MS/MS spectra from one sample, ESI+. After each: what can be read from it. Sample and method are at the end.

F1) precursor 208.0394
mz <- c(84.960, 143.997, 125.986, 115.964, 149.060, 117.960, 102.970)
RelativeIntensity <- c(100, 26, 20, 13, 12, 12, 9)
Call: Reads as calcium adduct ion (CaC7H10N3O2+). Confidence 0.80. tR 339 s.

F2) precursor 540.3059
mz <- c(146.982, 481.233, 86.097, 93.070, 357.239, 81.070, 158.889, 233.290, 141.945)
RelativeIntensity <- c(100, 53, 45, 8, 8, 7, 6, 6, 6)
ann <- c("C2H5NaO4P+", "C23H39NaO7P+", "C5H12N+", "C7H9+", NA, "C6H9+", NA, NA, NA)
Call: Tentatively the lipid LPC 18:3 (C26H48NO7P, [M+Na]+). Confidence 0.62. tR 340 s.

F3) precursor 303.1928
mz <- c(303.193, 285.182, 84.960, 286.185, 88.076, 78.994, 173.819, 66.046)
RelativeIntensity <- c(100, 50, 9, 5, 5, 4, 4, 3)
ann <- c("C17H28NaO3+ (precursor)", "C17H26NaO2+", NA, NA, NA, NA, NA, NA)
Call: Tentatively the lipid FA 17:3;O (C17H28O3, [M+Na]+). A better scan would help confirm this. Confidence 0.53. tR 346 s.

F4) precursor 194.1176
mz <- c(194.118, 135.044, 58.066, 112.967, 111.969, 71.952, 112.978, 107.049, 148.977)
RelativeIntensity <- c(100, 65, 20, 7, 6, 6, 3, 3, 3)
ann <- c("C11H16NO2+ (precursor)", "C8H7O2+", "C3H8N+", NA, NA, NA, NA, "C7H7O+", NA)
Call: Tentatively (4-carboxyphenyl)methyl-trimethylazanium, C[N+](C)(C)Cc1ccc(C(=O)O)cc1 (C11H16NO2, [M]+). Confidence 0.52. tR 352 s.
Chance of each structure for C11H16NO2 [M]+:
  (4-carboxyphenyl)methyl-trimethylazanium, C[N+](C)(C)Cc1ccc(C(=O)O)cc1, p=0.52
  other, p=0.48

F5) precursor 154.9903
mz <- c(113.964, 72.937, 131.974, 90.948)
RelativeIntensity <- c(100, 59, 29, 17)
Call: Likely inorganic or metal-containing ion. Confidence 0.80. tR 351 s.

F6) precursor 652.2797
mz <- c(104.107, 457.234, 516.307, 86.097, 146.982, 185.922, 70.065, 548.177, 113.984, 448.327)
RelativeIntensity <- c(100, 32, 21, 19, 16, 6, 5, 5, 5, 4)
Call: Fragments with one fitting formula: 104.107 C5H14NO+, 86.097 C5H12N+, 70.065 C4H8N+. Formula: undetermined. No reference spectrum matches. tR 348 s.

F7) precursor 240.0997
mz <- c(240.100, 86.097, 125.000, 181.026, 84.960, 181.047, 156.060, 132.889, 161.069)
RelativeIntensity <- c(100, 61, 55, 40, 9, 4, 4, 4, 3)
ann <- c("C8H19NO5P+ (precursor)", "C5H12N+", "C2H6O4P+", "C5H10O5P+", NA, NA, NA, NA, NA)
Call: Tentatively C[N+](C)(C)CCOP(=O)(O)OCCC=O or a related isomer (C8H19NO5P, [M]+). Confidence 0.50. tR 348 s.
Chance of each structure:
  Glycero-3-phosphocholine, C[N+](C)(C)CCOP(=O)([O-])OCC(O)CO as [M+H-H2O]+, p=0.30
  C[N+](C)(C)CCOP(=O)(O)OCCC=O as [M]+, p=0.21
  C[N+](C)(C)CCOP(=O)([O-])OCC1CO1 as [M+H]+, p=0.06
  2-oxopropyl 2-(trimethylazaniumyl)ethyl phosphate, CC(=O)COP(=O)([O-])OCC[N+](C)(C)C as [M]+, p=0.06
  other, p=0.37

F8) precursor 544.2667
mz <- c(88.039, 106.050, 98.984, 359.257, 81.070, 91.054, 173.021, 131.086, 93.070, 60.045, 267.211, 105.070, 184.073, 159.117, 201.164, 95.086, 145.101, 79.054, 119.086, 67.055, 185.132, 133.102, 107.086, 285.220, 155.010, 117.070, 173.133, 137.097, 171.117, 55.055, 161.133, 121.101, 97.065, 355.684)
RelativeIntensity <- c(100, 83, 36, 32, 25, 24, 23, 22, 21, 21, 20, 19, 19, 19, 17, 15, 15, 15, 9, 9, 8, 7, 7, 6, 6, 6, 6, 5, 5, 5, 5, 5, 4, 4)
ann <- c("C3H6NO2+", "C3H8NO3+", "H4O4P+", "C23H35O3+", "C6H9+", "C7H7+", "C3H10O6P+", "C10H11+", "C7H9+", "C2H6NO+", "C20H27+", "C8H9+", "C5H15NO4P+", "C12H15+", "C15H21+", "C7H11+", "C11H13+", "C6H7+", "C9H11+", "C5H7+", "C14H17+", "C10H13+", "C8H11+", NA, "C3H8O5P+", "C9H9+", "C13H17+", "C9H13O+", "C13H15+", "C4H7+", "C12H17+", "C9H13+", "C6H9O+", NA)
Call: Probably LPS 20:5, C26H42NO9P, as [M+H]+. Confidence 0.72. tR 341 s.

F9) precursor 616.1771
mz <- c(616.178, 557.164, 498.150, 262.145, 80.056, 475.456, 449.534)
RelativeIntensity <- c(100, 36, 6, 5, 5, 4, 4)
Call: Candidate ion formulas, none certain: C28H30N3O13+ (63% of fragment height). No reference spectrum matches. tR 352 s.

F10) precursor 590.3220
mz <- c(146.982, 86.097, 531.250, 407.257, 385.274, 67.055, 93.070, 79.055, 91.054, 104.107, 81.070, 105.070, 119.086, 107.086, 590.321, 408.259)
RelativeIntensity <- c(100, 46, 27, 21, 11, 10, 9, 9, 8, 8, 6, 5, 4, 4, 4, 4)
ann <- c("C2H5NaO4P+", "C5H12N+", "C27H41NaO7P+", NA, "C25H37O3+", "C5H7+", "C7H9+", "C6H7+", "C7H7+", "C5H14NO+", "C6H9+", "C8H9+", "C9H11+", "C8H11+", "C30H50NNaO7P+ (precursor)", NA)
Call: Tentatively the lipid LPC 22:6 (C30H50NO7P, [M+Na]+). Confidence 0.60. tR 358 s.

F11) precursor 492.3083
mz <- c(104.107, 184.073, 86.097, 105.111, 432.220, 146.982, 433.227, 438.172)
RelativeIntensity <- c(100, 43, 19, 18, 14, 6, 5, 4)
ann <- c("C5H14NO+", "C5H15NO4P+", "C5H12N+", NA, NA, NA, NA, NA)
Call: Probably LPC 16:2, C24H46NO7P, as [M+H]+. This ion alone may not settle the call. Confidence 0.88. tR 336 s.

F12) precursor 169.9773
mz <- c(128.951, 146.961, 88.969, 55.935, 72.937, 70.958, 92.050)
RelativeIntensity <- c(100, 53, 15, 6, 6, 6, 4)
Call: Likely inorganic or metal-containing ion. Confidence 0.80. tR 335 s.

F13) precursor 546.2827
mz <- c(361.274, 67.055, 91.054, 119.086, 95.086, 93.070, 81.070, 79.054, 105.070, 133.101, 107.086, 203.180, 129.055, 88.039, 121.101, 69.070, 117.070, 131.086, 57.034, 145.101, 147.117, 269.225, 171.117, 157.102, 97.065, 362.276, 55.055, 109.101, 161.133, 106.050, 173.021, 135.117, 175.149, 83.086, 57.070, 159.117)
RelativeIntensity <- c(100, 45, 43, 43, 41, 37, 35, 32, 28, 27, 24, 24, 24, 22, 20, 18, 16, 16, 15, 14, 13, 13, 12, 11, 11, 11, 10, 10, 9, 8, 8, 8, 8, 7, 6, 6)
ann <- c("C23H37O3+", "C5H7+", "C7H7+", "C9H11+", "C7H11+", "C7H9+", "C6H9+", "C6H7+", "C8H9+", "C10H13+", "C8H11+", "C15H23+", "C6H9O3+", "C3H6NO2+", "C9H13+", "C5H9+", "C9H9+", "C10H11+", "C3H5O+", "C11H13+", "C11H15+", NA, "C13H15+", "C12H13+", "C6H9O+", NA, "C4H7+", "C8H13+", "C12H17+", "C3H8NO3+", "C3H10O6P+", "C10H15+", "C13H19+", "C6H11+", "C4H9+", "C12H15+")
Call: Tentatively the lipid LPS 20:4 (C26H44NO9P, [M+H]+). Confidence 0.54. tR 351 s.

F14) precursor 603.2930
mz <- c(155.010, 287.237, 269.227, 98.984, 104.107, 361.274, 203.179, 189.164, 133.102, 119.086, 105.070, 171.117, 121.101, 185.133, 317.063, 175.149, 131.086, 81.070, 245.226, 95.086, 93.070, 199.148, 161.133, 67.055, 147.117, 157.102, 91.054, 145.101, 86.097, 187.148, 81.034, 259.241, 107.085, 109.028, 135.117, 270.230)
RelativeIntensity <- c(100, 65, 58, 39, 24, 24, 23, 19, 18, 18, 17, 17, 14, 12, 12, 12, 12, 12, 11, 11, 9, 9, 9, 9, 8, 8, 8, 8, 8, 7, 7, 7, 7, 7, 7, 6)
ann <- c("C3H8O5P+", "C20H31O+", "C20H29+", "H4O4P+", NA, "C23H37O3+", "C15H23+", "C14H21+", "C10H13+", "C9H11+", "C8H9+", "C13H15+", "C9H13+", "C14H17+", "C9H18O10P+", "C13H19+", "C10H11+", "C6H9+", "C18H29+", "C7H11+", "C7H9+", "C15H19+", "C12H17+", "C5H7+", "C11H15+", "C12H13+", "C7H7+", "C11H13+", NA, "C14H19+", "C5H5O+", NA, "C8H11+", "C6H5O2+", "C10H15+", NA)
Call: Best ion formula, uncertain: C29H48O11P+. Confidence 0.69. tR 355 s.

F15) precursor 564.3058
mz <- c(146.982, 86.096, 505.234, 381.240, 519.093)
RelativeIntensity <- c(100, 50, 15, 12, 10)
ann <- c("C2H5NaO4P+", "C5H12N+", "C25H39NaO7P+", NA, NA)
Call: Tentatively the lipid LPC 20:5 (C28H48NO7P, [M+Na]+). Confidence 0.50. tR 340 s.

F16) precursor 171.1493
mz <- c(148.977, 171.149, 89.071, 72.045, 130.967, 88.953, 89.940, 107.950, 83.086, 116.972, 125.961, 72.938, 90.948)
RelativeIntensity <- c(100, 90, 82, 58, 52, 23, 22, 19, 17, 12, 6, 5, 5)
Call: Best ion formula, uncertain: C9H19N2O+. tR 351 s.

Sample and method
Organism: Mus musculus
Acquired on: Q Exactive
Preparation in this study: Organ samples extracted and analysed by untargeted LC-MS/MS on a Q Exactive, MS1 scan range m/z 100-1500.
Material: lung
Sex: female
Dataset: ABX 3D Mouse Plates 22-28
MassIVE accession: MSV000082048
